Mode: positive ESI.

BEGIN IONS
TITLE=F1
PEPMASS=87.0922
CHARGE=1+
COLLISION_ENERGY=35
87.0923 21 C4H11N2+ (precursor)
70.0658 100 C4H8N+
58.0660 3
53.0394 2
END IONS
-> Likely formula C4H10N2 ([M+H]+, ion C4H11N2+). Confidence 0.85. Observed at 1065 s.
Structure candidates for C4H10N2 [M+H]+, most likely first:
  2-methylprop-1-ene-1,1-diamine, CC(C)=C(N)N (11%)
  1-imino-2-methylpropan-2-amine, CC(C)(N)C=N (4%)
  but-3-ene-1,1-diamine, C=CCC(N)N (4%)
  2-(methylideneamino)propan-2-amine, C=NC(C)(C)N (4%)
  pyrrolidin-3-amine, NC1CCNC1 (3%)
  not listed (74%)

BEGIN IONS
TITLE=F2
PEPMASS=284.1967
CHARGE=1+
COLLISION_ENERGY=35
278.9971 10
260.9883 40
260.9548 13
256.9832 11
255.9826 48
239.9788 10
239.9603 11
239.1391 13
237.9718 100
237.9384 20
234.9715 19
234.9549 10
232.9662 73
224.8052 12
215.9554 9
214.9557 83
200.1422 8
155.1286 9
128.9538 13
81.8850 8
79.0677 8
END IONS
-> Likely inorganic or metal-containing ion. Confidence 0.80. Observed at 1065 s.

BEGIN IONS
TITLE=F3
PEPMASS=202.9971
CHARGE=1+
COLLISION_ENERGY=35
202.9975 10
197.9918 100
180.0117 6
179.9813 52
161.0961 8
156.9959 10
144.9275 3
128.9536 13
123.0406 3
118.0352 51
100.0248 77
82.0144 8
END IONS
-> Reads as magnesium adduct ion (MgC4H7N2O4S+). Confidence 0.50. Observed at 1066 s.

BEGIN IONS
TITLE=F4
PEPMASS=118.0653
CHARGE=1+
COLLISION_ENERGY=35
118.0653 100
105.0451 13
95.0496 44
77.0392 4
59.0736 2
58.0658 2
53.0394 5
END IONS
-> Ion formula probably C8H8N+. Observed at 1067 s.

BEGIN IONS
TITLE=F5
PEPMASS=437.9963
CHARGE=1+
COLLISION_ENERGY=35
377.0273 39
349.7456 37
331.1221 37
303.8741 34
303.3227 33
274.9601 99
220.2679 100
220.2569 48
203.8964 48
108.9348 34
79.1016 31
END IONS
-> Likely inorganic or metal-containing ion. This scan alone may not settle the call. Confidence 0.78. Observed at 1069 s.

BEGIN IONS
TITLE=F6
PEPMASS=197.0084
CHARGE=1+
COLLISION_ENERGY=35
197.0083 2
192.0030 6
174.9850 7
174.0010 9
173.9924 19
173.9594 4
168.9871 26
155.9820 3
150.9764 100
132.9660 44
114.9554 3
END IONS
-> Likely inorganic or metal-containing ion. Confidence 0.80. Observed at 1070 s.

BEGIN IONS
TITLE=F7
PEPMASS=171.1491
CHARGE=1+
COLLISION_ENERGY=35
171.1492 79 C9H19N2O+ (precursor)
166.9544 3
154.0863 4
148.9436 6
142.0865 2
130.9329 4
125.1075 100 C7H13N2+
108.0810 2
89.0715 50 C3H9N2O+
86.0605 4 C4H8NO+
83.0861 10 C6H11+
72.0451 30 C3H6NO+
END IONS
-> Likely formula C9H18N2O ([M+H]+, ion C9H19N2O+). This scan alone may not settle the call. Confidence 0.90. The spectrum may be mixed. Observed at 1070 s.
Structure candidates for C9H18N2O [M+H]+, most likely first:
  3-Cyclohexyl-1,1-dimethylurea, CN(C)C(=O)NC1CCCCC1 (14%)
  not listed (86%)

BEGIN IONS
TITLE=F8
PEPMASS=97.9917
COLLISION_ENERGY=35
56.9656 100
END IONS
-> Likely inorganic or metal-containing ion. This scan alone may not settle the call. Confidence 0.78. Observed at 1073 s.

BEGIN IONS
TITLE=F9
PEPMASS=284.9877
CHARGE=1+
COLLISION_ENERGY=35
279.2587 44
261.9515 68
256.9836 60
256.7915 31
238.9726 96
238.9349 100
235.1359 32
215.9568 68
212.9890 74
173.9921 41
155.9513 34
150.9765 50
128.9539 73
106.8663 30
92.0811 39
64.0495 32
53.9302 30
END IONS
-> Likely inorganic or metal-containing ion. Confidence 0.65. Observed at 1075 s.

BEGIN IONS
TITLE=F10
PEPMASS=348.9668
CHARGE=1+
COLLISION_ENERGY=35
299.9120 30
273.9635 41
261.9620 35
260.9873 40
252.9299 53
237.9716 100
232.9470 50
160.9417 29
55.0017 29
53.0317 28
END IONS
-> Likely inorganic or metal-containing ion. Confidence 0.65. Observed at 1076 s.

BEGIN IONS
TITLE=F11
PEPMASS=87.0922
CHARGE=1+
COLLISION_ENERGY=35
87.0922 19 C4H11N2+ (precursor)
70.0658 100 C4H8N+
58.0659 3
53.0394 3
END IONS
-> Likely formula C4H10N2 ([M+H]+, ion C4H11N2+). Confidence 0.85. Observed at 1077 s.
Structure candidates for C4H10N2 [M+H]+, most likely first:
  2-methylprop-1-ene-1,1-diamine, CC(C)=C(N)N (11%)
  1-imino-2-methylpropan-2-amine, CC(C)(N)C=N (4%)
  but-3-ene-1,1-diamine, C=CCC(N)N (4%)
  2-(methylideneamino)propan-2-amine, C=NC(C)(C)N (4%)
  pyrrolidin-3-amine, NC1CCNC1 (3%)
  not listed (74%)

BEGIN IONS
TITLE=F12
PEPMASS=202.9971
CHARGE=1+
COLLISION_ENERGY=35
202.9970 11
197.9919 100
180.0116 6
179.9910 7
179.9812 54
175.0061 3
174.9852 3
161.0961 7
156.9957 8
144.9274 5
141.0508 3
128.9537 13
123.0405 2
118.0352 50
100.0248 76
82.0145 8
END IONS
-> Reads as magnesium adduct ion (MgC4H7N2O4S+). Confidence 0.50. Observed at 1078 s.

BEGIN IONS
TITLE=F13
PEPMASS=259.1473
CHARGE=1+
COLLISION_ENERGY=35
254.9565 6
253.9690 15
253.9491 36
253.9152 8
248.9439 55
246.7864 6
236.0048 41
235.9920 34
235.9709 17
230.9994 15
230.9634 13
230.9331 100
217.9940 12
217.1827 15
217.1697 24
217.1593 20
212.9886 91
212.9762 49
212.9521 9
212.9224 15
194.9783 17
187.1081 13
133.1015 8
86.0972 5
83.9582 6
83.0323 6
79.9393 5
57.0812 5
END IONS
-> Likely inorganic or metal-containing ion. This scan alone may not settle the call. Confidence 0.78. Observed at 1079 s.

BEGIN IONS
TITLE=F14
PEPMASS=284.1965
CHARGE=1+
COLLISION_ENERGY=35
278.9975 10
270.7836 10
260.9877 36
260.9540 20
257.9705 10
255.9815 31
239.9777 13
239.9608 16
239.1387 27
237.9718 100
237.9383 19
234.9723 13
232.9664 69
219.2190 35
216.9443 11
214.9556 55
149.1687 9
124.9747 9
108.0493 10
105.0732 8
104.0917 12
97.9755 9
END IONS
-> Likely inorganic or metal-containing ion. Confidence 0.80. The spectrum may be mixed. Observed at 1079 s.

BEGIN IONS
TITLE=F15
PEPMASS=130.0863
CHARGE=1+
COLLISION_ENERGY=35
130.0863 100 C6H12NO2+ (precursor)
112.0759 55 C6H10NO+
84.0813 61 C5H10N+
84.0449 56 C4H6NO+
74.0970 96 C4H12N+
58.9209 34
57.0706 55 C4H9+
56.0502 41 C3H6N+
END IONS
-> Ion formula C6H12NO2+; adduct and structure open. This scan alone may not settle the call. Confidence 0.98. Observed at 1079 s.
Structure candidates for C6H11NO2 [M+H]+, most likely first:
  Nipecotic acid, O=C(O)C1CCCNC1 (40%)
  1-(ethylamino)cyclopropane-1-carboxylic acid, CCNC1(C(=O)O)CC1 (3%)
  Isonipecotic acid, O=C(O)C1CCNCC1 (3%)
  not listed (54%)

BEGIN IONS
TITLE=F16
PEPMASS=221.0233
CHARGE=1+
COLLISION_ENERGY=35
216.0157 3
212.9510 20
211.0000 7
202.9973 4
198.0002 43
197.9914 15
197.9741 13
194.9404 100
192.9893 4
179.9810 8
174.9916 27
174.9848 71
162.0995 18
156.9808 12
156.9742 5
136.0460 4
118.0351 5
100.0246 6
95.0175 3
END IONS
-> Likely inorganic or metal-containing ion. This scan alone may not settle the call. Confidence 0.78. The spectrum may be mixed. Observed at 1082 s.

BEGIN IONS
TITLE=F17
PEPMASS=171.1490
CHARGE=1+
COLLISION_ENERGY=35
171.1492 76 C9H19N2O+ (precursor)
166.9541 3
154.0864 4
148.9435 4
130.9329 3
125.1075 100 C7H13N2+
108.0810 3
89.0715 46 C3H9N2O+
86.0607 2
83.0861 8 C6H11+
72.0451 35 C3H6NO+
55.0550 3
END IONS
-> Likely formula C9H18N2O ([M+H]+, ion C9H19N2O+). This scan alone may not settle the call. Confidence 0.90. Observed at 1084 s.
Structure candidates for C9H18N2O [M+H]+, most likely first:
  3-Cyclohexyl-1,1-dimethylurea, CN(C)C(=O)NC1CCCCC1 (14%)
  not listed (86%)

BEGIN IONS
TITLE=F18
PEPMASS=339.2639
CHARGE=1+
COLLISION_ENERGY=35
322.3184 18
316.9101 29
315.9598 7
312.9077 40
312.8892 7
304.9173 7
304.3081 15
289.9408 11
282.9342 8
276.1958 100 C17H26NO2+
266.9571 16
254.0796 8
234.1853 32 C15H24NO+
223.9570 7
220.2441 14
220.1335 20
203.1066 11
177.1276 8 C12H17O+
165.9754 7
161.0961 38 C11H13O+
98.1050 9
97.1018 13 C7H13+
93.0702 7 C7H9+
83.0861 12 C6H11+
81.0703 9 C6H9+
71.0862 11 C5H11+
69.0706 15 C5H9+
57.0706 18 C4H9+
END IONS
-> Ion formula probably C19H35N2O3+. Confidence 0.56. Observed at 1084 s.

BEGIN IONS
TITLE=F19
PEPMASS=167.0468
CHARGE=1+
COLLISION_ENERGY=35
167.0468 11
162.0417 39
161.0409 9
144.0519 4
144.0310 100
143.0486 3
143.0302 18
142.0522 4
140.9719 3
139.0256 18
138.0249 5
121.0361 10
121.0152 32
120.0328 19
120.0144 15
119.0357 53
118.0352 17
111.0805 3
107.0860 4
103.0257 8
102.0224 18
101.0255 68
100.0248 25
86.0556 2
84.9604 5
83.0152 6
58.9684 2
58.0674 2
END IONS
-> Unknown. Observed at 1085 s.

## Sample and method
MS platform: Q Exactive
Material: marine particulate matter on filter
Setting: Puget Sound seawater, 8 m depth, summer
Method: HILIC positive mode DDA
Time: 6 hours
Treatment: 13C7,15N-labelled homarine
Latitude and longitude as deposited: 48.15 N, 123.01 W
Dose: 90 nM
Dataset: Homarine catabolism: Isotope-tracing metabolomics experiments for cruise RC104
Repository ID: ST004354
